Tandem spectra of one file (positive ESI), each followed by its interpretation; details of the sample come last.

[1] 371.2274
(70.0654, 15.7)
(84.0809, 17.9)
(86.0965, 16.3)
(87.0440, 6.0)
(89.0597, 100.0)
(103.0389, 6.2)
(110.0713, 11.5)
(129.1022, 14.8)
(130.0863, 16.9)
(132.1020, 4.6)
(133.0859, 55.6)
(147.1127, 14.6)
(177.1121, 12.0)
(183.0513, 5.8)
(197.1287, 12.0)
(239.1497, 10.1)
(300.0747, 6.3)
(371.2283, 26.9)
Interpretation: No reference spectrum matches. No formula scored well. Low-mass fragments fit 130.0863 C6H12NO2+, 89.0597 C4H9O2+, 84.0809 C5H10N+. Often a marker: 89.0597 (polyethylene glycol unit), 84.0809 (lysine or pipecolate immonium); isomers are possible. tR 0.7 min.

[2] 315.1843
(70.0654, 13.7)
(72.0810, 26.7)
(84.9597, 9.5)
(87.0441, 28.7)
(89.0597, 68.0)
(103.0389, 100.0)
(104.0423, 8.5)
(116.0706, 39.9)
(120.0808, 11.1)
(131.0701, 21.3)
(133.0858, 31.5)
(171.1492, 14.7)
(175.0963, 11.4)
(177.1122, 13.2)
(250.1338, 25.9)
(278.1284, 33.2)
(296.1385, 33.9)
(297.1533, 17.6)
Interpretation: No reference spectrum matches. No formula scored well. Low-mass fragments fit 116.0706 C5H10NO2+, 103.0389 C4H7O3+, 89.0597 C4H9O2+. Often a marker: 89.0597 (polyethylene glycol unit); isomers are possible. tR 0.7 min.

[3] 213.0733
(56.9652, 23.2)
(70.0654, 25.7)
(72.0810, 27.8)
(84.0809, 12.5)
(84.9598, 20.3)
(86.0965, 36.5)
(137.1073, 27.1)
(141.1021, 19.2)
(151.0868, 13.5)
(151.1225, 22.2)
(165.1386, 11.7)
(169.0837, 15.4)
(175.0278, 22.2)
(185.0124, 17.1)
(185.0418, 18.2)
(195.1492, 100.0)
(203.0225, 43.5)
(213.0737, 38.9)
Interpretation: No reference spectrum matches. No formula scored well. Mass differences fit C2H4 to 185.0418, CO2 to 169.0837. Low-mass fragments fit 70.0654 C4H8N+. Often a marker: 70.0654 (proline immonium); isomers are possible. tR 0.8 min.

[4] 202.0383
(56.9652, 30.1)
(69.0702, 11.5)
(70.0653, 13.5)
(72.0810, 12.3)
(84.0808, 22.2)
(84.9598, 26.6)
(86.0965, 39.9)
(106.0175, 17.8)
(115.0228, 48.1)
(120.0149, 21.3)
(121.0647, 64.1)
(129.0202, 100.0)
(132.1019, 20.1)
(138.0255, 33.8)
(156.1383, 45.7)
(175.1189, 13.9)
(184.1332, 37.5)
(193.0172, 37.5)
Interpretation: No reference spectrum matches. No formula scored well. Low-mass fragments fit 70.0653 C4H8N+, 69.0702 C5H9+. tR 0.8 min.

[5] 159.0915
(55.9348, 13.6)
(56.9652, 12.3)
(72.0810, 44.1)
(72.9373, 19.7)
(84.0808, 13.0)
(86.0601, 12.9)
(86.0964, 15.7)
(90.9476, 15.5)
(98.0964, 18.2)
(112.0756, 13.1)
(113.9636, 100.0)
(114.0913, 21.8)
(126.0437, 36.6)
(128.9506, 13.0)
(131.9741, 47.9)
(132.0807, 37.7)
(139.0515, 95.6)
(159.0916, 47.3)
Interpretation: Ion formula C10H11N2+; adduct and structure open. This scan alone may not settle the call. Some main peaks are unassigned, so the spectrum may be mixed. tR 0.8 min.

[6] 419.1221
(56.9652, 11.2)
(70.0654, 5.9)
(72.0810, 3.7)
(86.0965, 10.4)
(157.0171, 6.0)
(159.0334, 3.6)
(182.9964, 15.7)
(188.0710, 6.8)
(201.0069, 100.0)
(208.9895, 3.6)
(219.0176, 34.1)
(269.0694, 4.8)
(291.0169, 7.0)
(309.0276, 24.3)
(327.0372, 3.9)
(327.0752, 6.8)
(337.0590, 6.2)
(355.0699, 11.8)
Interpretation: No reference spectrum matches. No formula scored well. Low-mass fragments fit 86.0965 C5H12N+, 70.0654 C4H8N+. tR 0.8 min.

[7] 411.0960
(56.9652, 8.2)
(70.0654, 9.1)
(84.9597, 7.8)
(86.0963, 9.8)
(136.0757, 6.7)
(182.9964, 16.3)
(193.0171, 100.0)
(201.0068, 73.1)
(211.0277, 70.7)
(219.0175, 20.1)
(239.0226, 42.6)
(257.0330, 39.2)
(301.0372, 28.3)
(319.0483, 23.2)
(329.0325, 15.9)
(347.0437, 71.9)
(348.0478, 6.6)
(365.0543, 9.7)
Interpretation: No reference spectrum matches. Formula candidates: C16H19N4O7S+ (score 0.41, explains 91%). Low-mass fragments fit 136.0757 C8H10NO+, 86.0963 C5H12N+, 70.0654 C4H8N+. tR 0.8 min.

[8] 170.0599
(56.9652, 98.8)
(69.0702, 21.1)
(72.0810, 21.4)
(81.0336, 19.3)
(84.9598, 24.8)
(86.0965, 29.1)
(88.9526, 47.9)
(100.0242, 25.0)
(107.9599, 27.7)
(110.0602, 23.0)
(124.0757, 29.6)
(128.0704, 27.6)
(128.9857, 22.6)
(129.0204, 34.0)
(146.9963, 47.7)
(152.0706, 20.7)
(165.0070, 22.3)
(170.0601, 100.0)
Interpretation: Tentative composition C11H8NO+. This scan alone may not settle the call. Some main peaks are unassigned, so the spectrum may be mixed. tR 0.8 min.

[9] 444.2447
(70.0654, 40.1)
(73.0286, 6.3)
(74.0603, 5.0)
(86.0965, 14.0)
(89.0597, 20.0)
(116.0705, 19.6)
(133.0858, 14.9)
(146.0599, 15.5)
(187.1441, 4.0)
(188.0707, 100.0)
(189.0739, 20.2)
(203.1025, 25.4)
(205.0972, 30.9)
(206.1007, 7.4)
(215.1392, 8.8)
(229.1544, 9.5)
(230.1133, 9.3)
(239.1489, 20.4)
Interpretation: Tentative composition C19H34N5O7+. This scan alone may not settle the call. tR 0.8 min.

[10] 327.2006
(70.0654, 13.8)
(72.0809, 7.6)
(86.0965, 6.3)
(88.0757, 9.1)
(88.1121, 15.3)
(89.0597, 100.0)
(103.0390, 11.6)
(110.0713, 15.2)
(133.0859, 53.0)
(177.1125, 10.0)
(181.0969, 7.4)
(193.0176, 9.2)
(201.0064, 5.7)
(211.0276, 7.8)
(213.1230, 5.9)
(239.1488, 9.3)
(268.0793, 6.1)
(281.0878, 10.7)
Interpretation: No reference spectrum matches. No formula scored well. Low-mass fragments fit 110.0713 C5H8N3+, 89.0597 C4H9O2+, 88.1121 C5H14N+. Often a marker: 110.0713 (histidine immonium), 89.0597 (polyethylene glycol unit); isomers are possible. tR 0.8 min.

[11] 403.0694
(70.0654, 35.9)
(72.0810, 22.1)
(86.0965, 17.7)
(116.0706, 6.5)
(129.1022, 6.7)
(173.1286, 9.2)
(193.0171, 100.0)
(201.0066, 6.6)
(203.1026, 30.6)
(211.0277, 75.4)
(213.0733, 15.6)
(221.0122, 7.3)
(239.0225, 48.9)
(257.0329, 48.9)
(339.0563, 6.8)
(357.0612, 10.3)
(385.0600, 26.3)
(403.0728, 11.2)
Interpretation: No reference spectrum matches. No formula scored well. Mass differences fit H2O to 385.0600. Low-mass fragments fit 86.0965 C5H12N+, 72.0810 C4H10N+, 70.0654 C4H8N+. Often a marker: 86.0965 (leucine or isoleucine immonium), 70.0654 (proline immonium); isomers are possible. tR 0.8 min.

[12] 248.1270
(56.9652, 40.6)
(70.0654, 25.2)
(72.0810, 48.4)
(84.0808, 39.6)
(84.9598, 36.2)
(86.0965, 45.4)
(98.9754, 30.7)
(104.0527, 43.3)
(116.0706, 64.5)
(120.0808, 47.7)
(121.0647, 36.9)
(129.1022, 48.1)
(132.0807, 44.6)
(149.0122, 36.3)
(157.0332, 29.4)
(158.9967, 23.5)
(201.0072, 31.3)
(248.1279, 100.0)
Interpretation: Tentative composition C14H18NO3+. This scan alone may not settle the call. tR 0.8 min.

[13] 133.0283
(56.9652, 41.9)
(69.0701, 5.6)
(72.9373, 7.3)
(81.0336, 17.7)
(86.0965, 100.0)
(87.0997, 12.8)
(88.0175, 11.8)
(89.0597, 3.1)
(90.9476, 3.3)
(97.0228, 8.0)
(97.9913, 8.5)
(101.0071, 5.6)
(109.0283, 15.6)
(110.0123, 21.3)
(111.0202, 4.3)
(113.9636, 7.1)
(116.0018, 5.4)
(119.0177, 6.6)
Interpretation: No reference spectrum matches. No formula scored well. tR 0.8 min.

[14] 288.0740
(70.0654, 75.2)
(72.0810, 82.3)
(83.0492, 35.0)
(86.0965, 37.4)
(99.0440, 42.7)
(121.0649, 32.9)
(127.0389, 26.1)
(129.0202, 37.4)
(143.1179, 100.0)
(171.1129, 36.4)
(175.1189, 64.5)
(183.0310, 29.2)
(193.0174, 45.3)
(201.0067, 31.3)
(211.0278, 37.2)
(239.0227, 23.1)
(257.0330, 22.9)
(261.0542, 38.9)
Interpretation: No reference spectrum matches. No formula scored well. Mass differences fit CH5N to 257.0330. Low-mass fragments fit 99.0440 C5H7O2+, 72.0810 C4H10N+, 70.0654 C4H8N+. Often a marker: 70.0654 (proline immonium); isomers are possible. tR 0.8 min.

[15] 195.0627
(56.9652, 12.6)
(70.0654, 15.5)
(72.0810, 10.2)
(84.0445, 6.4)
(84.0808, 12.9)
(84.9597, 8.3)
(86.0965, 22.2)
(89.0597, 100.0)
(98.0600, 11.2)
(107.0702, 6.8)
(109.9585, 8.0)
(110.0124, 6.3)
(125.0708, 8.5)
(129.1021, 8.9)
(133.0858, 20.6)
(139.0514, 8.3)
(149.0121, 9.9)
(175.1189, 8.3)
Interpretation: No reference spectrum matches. No formula scored well. Low-mass fragments fit 125.0708 C6H9N2O+, 107.0702 C4H11O3+, 89.0597 C4H9O2+. Often a marker: 89.0597 (polyethylene glycol unit); isomers are possible. tR 0.8 min.

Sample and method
Organism or sample type: Homo sapiens
MS platform: Q Exactive
Study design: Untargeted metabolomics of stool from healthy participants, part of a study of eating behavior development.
Method: C18 RP-UHPLC, Q Exactive, positive mode
Material: stool
Clinical group: healthy
Extract: ethanol-water (9:1)
Project: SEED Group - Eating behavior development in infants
